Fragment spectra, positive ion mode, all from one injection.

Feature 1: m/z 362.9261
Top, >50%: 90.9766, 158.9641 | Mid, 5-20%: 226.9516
Reads as salt cluster ion (C5H5O10Na6+). (p = 0.94). Eluted at 12.5 min.

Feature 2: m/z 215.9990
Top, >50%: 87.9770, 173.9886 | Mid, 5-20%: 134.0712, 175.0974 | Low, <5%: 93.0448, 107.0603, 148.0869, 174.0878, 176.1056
Losses from the precursor: C2H2O to 173.9886. Eluted at 12.6 min.

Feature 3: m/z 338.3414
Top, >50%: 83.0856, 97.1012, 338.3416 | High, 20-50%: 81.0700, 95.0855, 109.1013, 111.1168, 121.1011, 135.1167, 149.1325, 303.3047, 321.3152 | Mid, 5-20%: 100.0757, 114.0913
Ion C22H44NO+, likely [M+H]+ of C22H43NO; structure open. Likely class: Fatty Acyls. (p = 0.98). Eluted at 12.6 min.
Peaks: 81.0700 C6H9+; 83.0856 C6H11+; 95.0855 C7H11+; 97.1012 C7H13+; 100.0757 C5H10NO+; 109.1013 C8H13+; 111.1168 C8H15+; 114.0913 C6H12NO+; 121.1011 C9H13+; 135.1167 C10H15+; 149.1325 C11H17+ (loss of C11H27NO); 303.3047 C22H39+ (loss of H2O + NH3); 321.3152 C22H41O+ (loss of NH3); 338.3416 precursor

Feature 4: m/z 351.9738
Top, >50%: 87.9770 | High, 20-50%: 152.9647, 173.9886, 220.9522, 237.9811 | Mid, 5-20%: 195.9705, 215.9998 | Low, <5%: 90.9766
Reads as inorganic or metal-containing ion. (p = 0.80). Eluted at 12.6 min.

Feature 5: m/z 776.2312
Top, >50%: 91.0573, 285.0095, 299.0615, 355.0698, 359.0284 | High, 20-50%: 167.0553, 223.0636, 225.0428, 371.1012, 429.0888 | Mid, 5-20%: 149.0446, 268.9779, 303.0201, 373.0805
Reads as siloxane background ion. (p = 0.95). Eluted at 12.7 min.

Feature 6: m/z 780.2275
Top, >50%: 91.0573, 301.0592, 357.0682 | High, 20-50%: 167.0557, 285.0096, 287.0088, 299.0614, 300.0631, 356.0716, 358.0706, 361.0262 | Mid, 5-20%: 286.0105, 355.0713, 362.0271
Reads as siloxane background ion. This scan alone may not settle the call. (p = 0.86). Eluted at 12.7 min.

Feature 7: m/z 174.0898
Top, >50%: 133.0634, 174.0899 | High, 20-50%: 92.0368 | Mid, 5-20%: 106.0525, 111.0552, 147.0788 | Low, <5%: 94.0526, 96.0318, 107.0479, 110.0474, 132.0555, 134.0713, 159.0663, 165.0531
Low-mass fragments fit 132.0555 C7H6N3+. Eluted at 12.7 min.

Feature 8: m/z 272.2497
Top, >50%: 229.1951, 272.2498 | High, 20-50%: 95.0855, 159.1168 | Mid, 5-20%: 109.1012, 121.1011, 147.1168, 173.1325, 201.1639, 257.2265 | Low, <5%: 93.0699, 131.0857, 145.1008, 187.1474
Not annotated. Eluted at 12.8 min.

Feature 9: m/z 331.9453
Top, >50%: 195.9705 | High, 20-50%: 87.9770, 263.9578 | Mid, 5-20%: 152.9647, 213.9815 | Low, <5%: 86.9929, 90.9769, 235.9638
Reads as inorganic or metal-containing ion. (p = 0.80). Eluted at 12.8 min.

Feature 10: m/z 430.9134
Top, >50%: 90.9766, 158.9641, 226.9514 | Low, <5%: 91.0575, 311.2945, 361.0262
Reads as salt cluster ion (C6H6O12Na7+). (p = 0.84). Eluted at 12.9 min.

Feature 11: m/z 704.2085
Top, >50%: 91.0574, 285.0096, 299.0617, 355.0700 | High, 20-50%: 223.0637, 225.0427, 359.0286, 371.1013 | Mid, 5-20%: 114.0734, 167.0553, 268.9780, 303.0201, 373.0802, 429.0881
Reads as siloxane background ion. (p = 0.95). Eluted at 12.9 min.

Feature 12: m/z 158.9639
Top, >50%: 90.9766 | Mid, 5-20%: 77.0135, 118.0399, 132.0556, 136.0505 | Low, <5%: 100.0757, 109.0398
No annotation. Eluted at 12.9 min.

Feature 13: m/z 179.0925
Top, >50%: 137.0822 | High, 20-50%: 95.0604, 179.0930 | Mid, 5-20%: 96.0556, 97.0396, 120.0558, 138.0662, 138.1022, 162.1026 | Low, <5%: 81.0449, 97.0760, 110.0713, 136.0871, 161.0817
Ion C8H11N4O+, likely [M+H]+ of C8H10N4O; structure open. (p = 0.82). Eluted at 12.9 min.
Peaks: 81.0449 C4H5N2+ (loss of C4H6N2O); 95.0604 C5H7N2+ (loss of C3H4N2O); 96.0556 C4H6N3+ (loss of C4H5NO); 97.0396 C4H5N2O+ (loss of C4H6N2); 97.0760 C5H9N2+ (loss of C3H2N2O); 120.0558 C6H6N3+ (loss of C2H5NO); 136.0871 C7H10N3+ (loss of HNCO); 137.0822 C6H9N4+ (loss of C2H2O); 138.0662 C6H8N3O+ (loss of C2H3N); 161.0817 C8H9N4+ (loss of H2O); 179.0930 precursor

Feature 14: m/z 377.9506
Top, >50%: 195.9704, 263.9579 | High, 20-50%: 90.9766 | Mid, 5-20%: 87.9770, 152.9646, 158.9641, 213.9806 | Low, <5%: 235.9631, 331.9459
Reads as inorganic or metal-containing ion. (p = 0.80). Eluted at 13.1 min.

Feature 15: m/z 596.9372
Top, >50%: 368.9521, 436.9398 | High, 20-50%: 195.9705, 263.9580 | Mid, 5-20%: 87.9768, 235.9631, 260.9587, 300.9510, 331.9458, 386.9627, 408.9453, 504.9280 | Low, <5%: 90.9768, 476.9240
Reads as inorganic or metal-containing ion. (p = 0.80). Eluted at 13.1 min.

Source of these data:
Source given for the study: environmental samples
MS platform: Q Exactive
Material: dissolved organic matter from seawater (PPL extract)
Extract: solid phase extraction (PPL), methanol
Method: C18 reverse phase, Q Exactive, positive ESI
Setting: oxycline
Study: Lab ETNP 2017 and 2018
Tags: DOM, marine metabolomes
Repository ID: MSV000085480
